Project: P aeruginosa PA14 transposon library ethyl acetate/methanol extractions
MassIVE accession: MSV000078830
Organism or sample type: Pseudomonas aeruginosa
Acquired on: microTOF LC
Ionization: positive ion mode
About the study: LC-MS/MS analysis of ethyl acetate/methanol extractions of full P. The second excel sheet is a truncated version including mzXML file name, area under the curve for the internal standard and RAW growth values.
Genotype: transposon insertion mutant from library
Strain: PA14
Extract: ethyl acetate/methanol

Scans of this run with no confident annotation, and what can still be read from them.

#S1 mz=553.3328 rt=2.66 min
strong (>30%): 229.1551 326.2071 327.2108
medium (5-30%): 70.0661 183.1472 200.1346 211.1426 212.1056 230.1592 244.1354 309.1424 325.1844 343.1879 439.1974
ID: [M+H]+ of C26H44N6O7; a weak lead is CCC(C)C(NC(=O)C(N)CC(N)=O)C(=O)N1CCCC1C(=O)N1CCCC1C(=O)NC(CC(C)C)C(=O)O or something close to it. Likely class: Polypeptides. A better scan would help confirm this. Estimated probability 0.51.
Peak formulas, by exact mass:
- 439.1974: C18H27N6O7+
- 244.1354: C15H18NO2+
- 229.1551: C11H21N2O3+
- 70.0661: C4H8N+
Structure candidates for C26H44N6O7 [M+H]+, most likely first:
- CCC(C)C(NC(=O)C(N)CC(N)=O)C(=O)N1CCCC1C(=O)N1CCCC1C(=O)NC(CC(C)C)C(=O)O (28%)
- CCC(C)C(NC(=O)C1CCCN1C(=O)C1CCCN1C(=O)C(NC(=O)C(N)CC(N)=O)C(C)CC)C(=O)O (in silico) (8%)
- other (64%)

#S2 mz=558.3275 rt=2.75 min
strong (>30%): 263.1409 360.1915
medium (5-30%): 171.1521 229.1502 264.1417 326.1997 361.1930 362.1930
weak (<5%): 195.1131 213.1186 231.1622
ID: Likely CC(C)C(N)C(=O)NC(C(=O)N1CCCC1C(=O)N1CCCC1C(=O)NC(Cc1ccccc1)C(=O)O)C(C)C or a close isomer (C29H43N5O6, [M+H]+). Likely class: Polypeptides. Estimated probability 0.75.
Peak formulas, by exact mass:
- 362.1930: C20H28NO5+
- 231.1622: C13H19N4+
- 213.1186: C5H17N4O5+
- 195.1131: C10H15N2O2+
Structure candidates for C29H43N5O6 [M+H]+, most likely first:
- CC(C)C(N)C(=O)NC(C(=O)N1CCCC1C(=O)N1CCCC1C(=O)NC(Cc1ccccc1)C(=O)O)C(C)C (75%)
- other (25%)

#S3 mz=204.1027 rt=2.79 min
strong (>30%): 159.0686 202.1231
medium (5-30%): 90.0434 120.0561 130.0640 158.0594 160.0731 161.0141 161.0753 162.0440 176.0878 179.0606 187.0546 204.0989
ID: Likely calcium adduct ion: CaC9H19NNa+. Estimated probability 0.63.

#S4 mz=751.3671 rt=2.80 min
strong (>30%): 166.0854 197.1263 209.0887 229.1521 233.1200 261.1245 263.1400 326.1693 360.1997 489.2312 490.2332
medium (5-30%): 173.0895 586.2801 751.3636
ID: Tentative composition C38H51N6O10+. A better scan would help confirm this. Estimated probability 0.60.
Peak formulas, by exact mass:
- 751.3636: C38H51N6O10+ (precursor)
- 229.1521: C11H21N2O3+
- 209.0887: C5H13N4O5+
- 166.0854: C9H12NO2+
Structure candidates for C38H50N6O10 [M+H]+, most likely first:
- CC(C)C(NC(=O)C1CCCN1C(=O)C(N)Cc1ccc(O)cc1)C(=O)NC(CCC(=O)O)C(=O)N1CCCC1C(=O)NC(Cc1ccccc1)C(=O)O (42%)
- other (58%)

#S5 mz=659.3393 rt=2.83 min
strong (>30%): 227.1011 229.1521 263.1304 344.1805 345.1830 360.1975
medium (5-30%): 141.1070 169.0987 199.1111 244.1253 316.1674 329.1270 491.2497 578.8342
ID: Likely formula C32H46N6O9 ([M+H]+, ion C32H47N6O9+). Likely class: Carboxylic acids and derivatives. A better scan would help confirm this. Estimated probability 0.88.
Peak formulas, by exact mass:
- 244.1253: C5H18N5O6+
- 229.1521: C11H21N2O3+
- 199.1111: C14H15O+
- 169.0987: C8H13N2O2+
Structure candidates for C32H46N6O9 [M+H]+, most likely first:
- CC(N)C(=O)N1CCCC1C(=O)NC(Cc1ccccc1)C(=O)N1CCCC1C(=O)NC(CCC(=O)O)C(=O)NC(C(=O)O)C(C)C (in silico) (19%)
- other (81%)

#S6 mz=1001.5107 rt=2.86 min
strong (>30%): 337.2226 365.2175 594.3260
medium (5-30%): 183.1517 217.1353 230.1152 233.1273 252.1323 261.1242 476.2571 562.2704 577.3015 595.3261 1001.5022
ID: [M+H]+ of C50H68N10O12; a weak lead is CCC(C)C(NC(=O)C1CCCN1C(=O)CNC(=O)C1CCCN1C(=O)C(Cc1ccccc1)NC(=O)C1CCCN1C(=O)C(N)Cc1ccc(O)cc1)C(=O)N1CCCC1C(=O)NC(CC(N)=O)C(=O)O or something close to it. Likely class: Carboxylic acids and derivatives. Estimated probability 0.51.
Peak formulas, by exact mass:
- 1001.5022: C50H69N10O12+ (precursor)
- 217.1353: C13H17N2O+
Structure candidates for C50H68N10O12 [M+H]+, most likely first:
- CCC(C)C(NC(=O)C1CCCN1C(=O)CNC(=O)C1CCCN1C(=O)C(Cc1ccccc1)NC(=O)C1CCCN1C(=O)C(N)Cc1ccc(O)cc1)C(=O)N1CCCC1C(=O)NC(CC(N)=O)C(=O)O (38%)
- other (62%)

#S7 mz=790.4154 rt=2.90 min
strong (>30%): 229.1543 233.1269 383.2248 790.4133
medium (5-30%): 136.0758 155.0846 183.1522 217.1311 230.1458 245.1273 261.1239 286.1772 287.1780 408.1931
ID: Likely formula C41H55N7O9 ([M+H]+, ion C41H56N7O9+). Estimated probability 0.75.
Peak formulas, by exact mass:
- 790.4133: C41H56N7O9+ (precursor)
- 261.1239: C14H17N2O3+
- 245.1273: C14H17N2O2+
- 229.1543: C11H21N2O3+
- 155.0846: C12H11+
- 136.0758: C8H10NO+
Structure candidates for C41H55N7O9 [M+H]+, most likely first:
- CCC(C)C(NC(=O)C1CCCN1C(=O)CNC(=O)C1CCCN1C(=O)C(Cc1ccccc1)NC(=O)C1CCCN1C(=O)C(N)Cc1ccc(O)cc1)C(=O)O (43%)
- CCC(C)C(NC(=O)C1CCCN1C(=O)C(Cc1ccccc1)NC(=O)C1CCCN1C(=O)CNC(=O)C1CCCN1C(=O)C(N)Cc1ccc(O)cc1)C(=O)O (12%)
- other (45%)

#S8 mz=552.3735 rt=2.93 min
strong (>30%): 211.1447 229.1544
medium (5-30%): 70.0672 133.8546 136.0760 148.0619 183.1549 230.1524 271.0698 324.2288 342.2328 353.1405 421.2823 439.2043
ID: Tentative composition C28H50N5O6+. Estimated probability 0.58.
Peak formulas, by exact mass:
- 342.2328: C12H32N5O6+
- 324.2288: C17H30N3O3+
- 229.1544: C11H21N2O3+
- 211.1447: C11H19N2O2+
- 136.0760: C8H10NO+
Structure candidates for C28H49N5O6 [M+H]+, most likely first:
- CCC(C)C(N)C(=O)N1CCCC1C(=O)NC(C(=O)N1CCCC1C(=O)NC(C(=O)O)C(C)CC)C(C)CC (in silico) (20%)
- other (80%)

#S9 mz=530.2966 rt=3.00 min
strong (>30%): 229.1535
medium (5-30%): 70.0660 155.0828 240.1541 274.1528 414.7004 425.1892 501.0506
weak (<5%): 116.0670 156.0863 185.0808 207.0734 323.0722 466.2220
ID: Tentative composition C27H40N5O6+. Estimated probability 0.58.
Peak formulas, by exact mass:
- 240.1541: C8H22N3O5+
- 229.1535: C11H21N2O3+
- 207.0734: C5H11N4O5+
- 155.0828: C7H11N2O2+
- 70.0660: C4H8N+
Structure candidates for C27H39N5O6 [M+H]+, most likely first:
- CCC(C)C(NC(=O)C1CCCN1C(=O)C(Cc1ccccc1)NC(=O)C1CCCN1C(=O)CN)C(=O)O (21%)
- CC=C(NC(=O)C(C)N)C(=O)NC(Cc1ccccc1)C(=O)N1CCCC1C(=O)NC(CC(C)C)C(=O)O (in silico) (4%)
- other (75%)

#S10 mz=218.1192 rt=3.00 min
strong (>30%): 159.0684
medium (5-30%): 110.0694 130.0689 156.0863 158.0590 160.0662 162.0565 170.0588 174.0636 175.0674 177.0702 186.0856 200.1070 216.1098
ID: Tentative composition C13H16NO2+. A better scan would help confirm this. Estimated probability 0.53.
Peak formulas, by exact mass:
- 200.1070: C13H14NO+ (loss of H2O)
- 170.0588: C11H8NO+ (loss of C2H8O)
- 162.0565: C9H8NO2+ (loss of C4H8)
- 158.0590: C10H8NO+ (loss of C3H8O)

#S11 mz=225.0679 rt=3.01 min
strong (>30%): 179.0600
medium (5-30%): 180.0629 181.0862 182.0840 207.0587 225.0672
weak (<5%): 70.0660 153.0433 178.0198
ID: [M+H]+ of C13H8N2O2, probably phenazine-1-carboxylic acid, O=C(O)c1cccc2nc3ccccc3nc12. Likely class: Diazanaphthalenes. A better scan would help confirm this. Estimated probability 0.87.
Peak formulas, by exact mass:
- 225.0672: C13H9N2O2+ (precursor)
- 179.0600: C12H7N2+ (loss of CH2O2)
Structure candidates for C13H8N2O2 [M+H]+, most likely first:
- phenazine-1-carboxylic acid, O=C(O)c1cccc2nc3ccccc3nc12 (87%)
- other (13%)

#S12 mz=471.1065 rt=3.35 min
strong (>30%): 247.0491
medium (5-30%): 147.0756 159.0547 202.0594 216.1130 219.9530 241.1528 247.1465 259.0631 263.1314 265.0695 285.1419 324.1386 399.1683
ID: Composition C26H16N4NaO4+; not identified further. A better scan would help confirm this. Estimated probability 0.96.

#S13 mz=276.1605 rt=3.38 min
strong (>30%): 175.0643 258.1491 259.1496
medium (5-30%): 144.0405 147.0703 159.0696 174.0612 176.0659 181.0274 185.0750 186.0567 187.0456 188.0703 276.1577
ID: Tentative composition C16H22NO3+. Estimated probability 0.60.
Peak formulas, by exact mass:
- 276.1577: C16H22NO3+ (precursor)
- 258.1491: C16H20NO2+ (loss of H2O)
- 188.0703: C11H10NO2+ (loss of C5H12O)

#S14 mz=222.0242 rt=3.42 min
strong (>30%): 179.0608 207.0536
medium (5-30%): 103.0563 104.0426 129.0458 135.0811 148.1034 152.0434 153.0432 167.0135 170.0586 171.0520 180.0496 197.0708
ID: Tentative composition C10H8NO3S+. A better scan would help confirm this. Some main peaks are unassigned, so the spectrum may be mixed.

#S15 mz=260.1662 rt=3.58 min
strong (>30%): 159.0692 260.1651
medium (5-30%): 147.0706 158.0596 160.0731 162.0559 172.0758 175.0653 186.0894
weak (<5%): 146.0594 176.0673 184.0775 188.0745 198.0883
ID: Likely calcium adduct ion: CaC15H26N+. Estimated probability 0.70.

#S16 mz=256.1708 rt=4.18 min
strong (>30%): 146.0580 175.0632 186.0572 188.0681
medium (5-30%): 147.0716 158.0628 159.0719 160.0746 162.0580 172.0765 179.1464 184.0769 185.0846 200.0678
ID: Composition C17H22NO+; not identified further. Some main peaks are unassigned, so the spectrum may be mixed.

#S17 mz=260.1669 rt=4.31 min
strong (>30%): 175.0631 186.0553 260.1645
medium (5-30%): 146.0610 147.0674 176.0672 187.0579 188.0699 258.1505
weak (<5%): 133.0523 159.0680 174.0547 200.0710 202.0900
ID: Likely formula C16H21NO2 ([M+H]+, ion C16H22NO2+). Estimated probability 0.77.
Peak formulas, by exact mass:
- 260.1645: C16H22NO2+ (precursor)
- 188.0699: C11H10NO2+ (loss of C5H12)
- 174.0547: C10H8NO2+ (loss of C6H14)
- 146.0610: C9H8NO+
Structure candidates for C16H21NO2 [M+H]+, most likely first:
- 2-heptyl-3-hydroxy-4(1H)-Quinolone, CCCCCCCc1nc2ccccc2c(O)c1O (38%)
- other (62%)

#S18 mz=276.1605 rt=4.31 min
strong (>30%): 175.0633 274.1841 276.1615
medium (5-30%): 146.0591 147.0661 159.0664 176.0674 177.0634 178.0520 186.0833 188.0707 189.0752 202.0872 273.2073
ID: Likely formula C16H21NO3 ([M+H]+, ion C16H22NO3+). Likely class: Quinolines and derivatives. Estimated probability 0.87.
Peak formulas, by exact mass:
- 276.1615: C16H22NO3+ (precursor)
- 202.0872: C12H12NO2+ (loss of C4H10O)
- 188.0707: C11H10NO2+ (loss of C5H12O)
- 178.0520: C9H8NO3+ (loss of C7H14)
- 146.0591: C9H8NO+
Structure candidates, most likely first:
- 2-heptyl-1,3-dihydroxyquinolin-4-one, CCCCCCCc1c(O)c(=O)c2ccccc2n1O as [M+H]+ (14%)
- 1-hydroxy-2-(7-hydroxyheptyl)quinolin-1-ium-4-ol, OCCCCCCCc1cc(O)c2ccccc2[n+]1O as [M+H]+ (11%)
- 3-hydroxy-2-(7-hydroxyheptyl)-1H-quinolin-4-one, OCCCCCCCc1nc2ccccc2c(O)c1O as [M+H]+ (in silico) (11%)
- other (64%)

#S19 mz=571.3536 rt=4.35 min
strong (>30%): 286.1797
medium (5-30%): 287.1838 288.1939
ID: Tentative composition C36H47N2O4+. This ion alone may not settle the call. Estimated probability 0.75.
Peak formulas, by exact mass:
- 288.1939: C18H26NO2+
- 286.1797: C18H24NO2+

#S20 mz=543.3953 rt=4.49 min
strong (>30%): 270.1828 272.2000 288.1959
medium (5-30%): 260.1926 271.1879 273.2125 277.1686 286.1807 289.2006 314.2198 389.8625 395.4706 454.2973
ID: Tentative composition C36H51N2O2+. A better scan would help confirm this. Estimated probability 0.62.
Peak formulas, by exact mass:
- 288.1959: C18H26NO2+
- 286.1807: C18H24NO2+
- 277.1686: C19H21N2+
- 272.2000: C18H26NO+
- 270.1828: C18H24NO+

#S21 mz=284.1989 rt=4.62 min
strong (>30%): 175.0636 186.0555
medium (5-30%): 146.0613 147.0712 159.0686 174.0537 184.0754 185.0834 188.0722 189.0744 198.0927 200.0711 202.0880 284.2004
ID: Tentative composition C19H26NO+. A better scan would help confirm this. Some main peaks are unassigned, so the spectrum may be mixed.

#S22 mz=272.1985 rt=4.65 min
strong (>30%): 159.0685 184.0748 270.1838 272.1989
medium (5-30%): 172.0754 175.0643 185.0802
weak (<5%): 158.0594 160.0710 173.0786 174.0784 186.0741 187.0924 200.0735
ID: Likely magnesium adduct ion: MgC13H27N3Na+. A better scan would help confirm this. Estimated probability 0.64.

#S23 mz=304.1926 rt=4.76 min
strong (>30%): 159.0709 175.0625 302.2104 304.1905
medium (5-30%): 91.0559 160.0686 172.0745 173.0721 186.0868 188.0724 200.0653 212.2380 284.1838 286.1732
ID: Composition C18H26NO3+; not identified further. Some main peaks are unassigned, so the spectrum may be mixed.

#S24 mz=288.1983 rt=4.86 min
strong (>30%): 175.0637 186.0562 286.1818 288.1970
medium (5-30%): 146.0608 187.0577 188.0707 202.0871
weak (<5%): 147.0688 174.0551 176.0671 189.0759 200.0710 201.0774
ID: Likely calcium adduct ion: CaC17H30N+. Estimated probability 0.56.

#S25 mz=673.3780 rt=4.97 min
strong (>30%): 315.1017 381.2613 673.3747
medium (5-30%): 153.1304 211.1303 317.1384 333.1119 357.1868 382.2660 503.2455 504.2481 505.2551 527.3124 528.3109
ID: [M+Na]+ of C32H58O13; a weak lead is Rha-Rha-C10-C10, CCCCCCCC(CC(=O)O)OC(=O)CC(CCCCCCC)OC1OC(C)C(O)C(O)C1OC1OC(C)C(O)C(O)C1O or something close to it. Estimated probability 0.62.
Peak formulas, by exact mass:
- 673.3747: C32H58NaO13+ (precursor)
- 527.3124: C24H47O12+
Structure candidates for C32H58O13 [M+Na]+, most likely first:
- Rha-Rha-C10-C10, CCCCCCCC(CC(=O)O)OC(=O)CC(CCCCCCC)OC1OC(C)C(O)C(O)C1OC1OC(C)C(O)C(O)C1O (62%)
- CCCCCCCC(CC(=O)O)OC(=O)CC(CCCCCCC)OC1OC(C)C(O)C(OC2OC(C)C(O)C(O)C2O)C1O (6%)
- CCCCCCCC(CC(=O)O)OC(=O)CC(CCCCCCC)OC1(OC2OC(C)C(O)C(O)C2O)COC(C)C(O)C1O (5%)
- CCCCCC(C)C(CC(=O)O)OC(=O)CC(OC1OC(C)C(O)C(O)C1OC1OC(C)C(O)C(O)C1O)C(C)CCCCC (4%)
- other (23%)

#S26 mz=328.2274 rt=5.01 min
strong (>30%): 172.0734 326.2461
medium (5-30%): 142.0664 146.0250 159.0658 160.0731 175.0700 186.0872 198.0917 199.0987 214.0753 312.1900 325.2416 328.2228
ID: Likely formula C21H29NO2 ([M+H]+, ion C21H30NO2+). Some main peaks are unassigned, so the spectrum may be mixed.

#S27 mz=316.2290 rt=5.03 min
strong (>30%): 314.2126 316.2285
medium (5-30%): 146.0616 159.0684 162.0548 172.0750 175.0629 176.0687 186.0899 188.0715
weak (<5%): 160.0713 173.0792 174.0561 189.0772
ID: Likely formula C20H29NO2 ([M+H]+, ion C20H30NO2+). Likely class: Quinolines and derivatives. Estimated probability 0.99.
Peak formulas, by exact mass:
- 316.2285: C20H30NO2+ (precursor)
- 188.0715: C11H10NO2+
- 186.0899: C12H12NO+
- 174.0561: C10H8NO2+
- 172.0750: C11H10NO+
- 162.0548: C9H8NO2+
- 146.0616: C9H8NO+
Structure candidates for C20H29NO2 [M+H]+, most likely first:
- 1-hydroxy-2-undecylquinolin-4-one, CCCCCCCCCCCc1cc(=O)c2ccccc2n1O (46%)
- 3-hydroxy-2-undecyl-1H-quinolin-4-one, CCCCCCCCCCCc1[nH]c2ccccc2c(=O)c1O (6%)
- 2-decyl-1-hydroxy-3-methylquinolin-4-one, CCCCCCCCCCc1c(C)c(=O)c2ccccc2n1O (4%)
- other (44%)

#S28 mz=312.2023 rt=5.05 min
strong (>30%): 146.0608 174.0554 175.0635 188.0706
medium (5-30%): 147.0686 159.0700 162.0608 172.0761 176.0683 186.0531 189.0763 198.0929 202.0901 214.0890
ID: Likely calcium adduct ion: CaC16H34NS+. Estimated probability 0.58.

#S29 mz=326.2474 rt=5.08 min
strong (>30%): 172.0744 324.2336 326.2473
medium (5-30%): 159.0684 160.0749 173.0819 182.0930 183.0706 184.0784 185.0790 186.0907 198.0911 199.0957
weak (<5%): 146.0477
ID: Likely formula C22H31NO ([M+H]+, ion C22H32NO+). Likely class: Quinolines and derivatives. Estimated probability 0.96.
Peak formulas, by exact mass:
- 326.2473: C22H32NO+ (precursor)
- 198.0911: C13H12NO+
- 186.0907: C12H12NO+
- 172.0744: C11H10NO+
- 160.0749: C10H10NO+
Structure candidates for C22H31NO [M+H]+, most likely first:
- 2-[(E)-tridec-4-enyl]-1H-quinolin-4-one, CCCCCCCCC=CCCCc1cc(=O)c2ccccc2[nH]1 (30%)
- 3-[(E)-dodec-1-enyl]-2-methyl-1H-quinolin-4-one, CCCCCCCCCCC=Cc1c(C)[nH]c2ccccc2c1=O (5%)
- other (65%)
